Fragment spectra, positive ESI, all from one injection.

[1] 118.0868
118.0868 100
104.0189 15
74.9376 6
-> Ion formula probably C5H12NO2+. It comes off at 7.1 min.

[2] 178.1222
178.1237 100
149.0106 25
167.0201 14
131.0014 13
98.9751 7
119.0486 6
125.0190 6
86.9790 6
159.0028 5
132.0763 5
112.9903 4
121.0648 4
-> The ion is C11H16NO+. A better scan would help confirm this. It comes off at 7.2 min.

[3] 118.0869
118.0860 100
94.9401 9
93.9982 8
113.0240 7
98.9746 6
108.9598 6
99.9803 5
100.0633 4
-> Ion formula probably C5H12NO2+. It comes off at 7.2 min.

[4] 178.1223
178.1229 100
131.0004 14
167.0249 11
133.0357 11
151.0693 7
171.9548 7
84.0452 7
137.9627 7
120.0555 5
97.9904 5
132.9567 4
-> Ion formula probably C11H16NO+. A better scan would help confirm this. It comes off at 7.2 min.

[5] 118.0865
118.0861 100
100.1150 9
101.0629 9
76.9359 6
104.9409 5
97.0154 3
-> Ion formula probably C5H12NO2+. It comes off at 7.2 min.

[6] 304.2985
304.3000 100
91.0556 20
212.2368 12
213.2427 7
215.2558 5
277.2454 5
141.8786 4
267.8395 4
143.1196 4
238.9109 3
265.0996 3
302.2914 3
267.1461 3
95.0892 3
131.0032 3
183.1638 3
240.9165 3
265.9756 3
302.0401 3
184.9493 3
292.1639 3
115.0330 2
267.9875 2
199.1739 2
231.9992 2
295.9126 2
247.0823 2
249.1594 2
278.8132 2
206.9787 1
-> Ion formula probably C21H38N+. It comes off at 7.3 min.

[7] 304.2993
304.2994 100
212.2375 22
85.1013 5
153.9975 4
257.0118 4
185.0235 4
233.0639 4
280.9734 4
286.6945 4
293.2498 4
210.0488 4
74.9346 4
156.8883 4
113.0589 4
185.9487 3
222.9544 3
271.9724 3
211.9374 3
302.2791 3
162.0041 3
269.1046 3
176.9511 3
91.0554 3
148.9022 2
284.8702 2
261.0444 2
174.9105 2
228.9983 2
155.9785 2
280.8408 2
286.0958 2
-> [M]+ of C21H38N; a weak lead is Benzododecinium, CCCCCCCCCCCC[N+](C)(C)Cc1ccccc1 or something close to it. It comes off at 7.3 min.

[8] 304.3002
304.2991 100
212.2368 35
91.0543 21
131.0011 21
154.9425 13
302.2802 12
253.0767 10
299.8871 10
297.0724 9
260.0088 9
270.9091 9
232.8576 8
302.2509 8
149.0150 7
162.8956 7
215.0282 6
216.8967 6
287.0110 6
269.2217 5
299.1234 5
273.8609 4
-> Ion formula probably C21H38N+. It comes off at 7.3 min.

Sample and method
Instrument: maXis
Run type: blank
Title: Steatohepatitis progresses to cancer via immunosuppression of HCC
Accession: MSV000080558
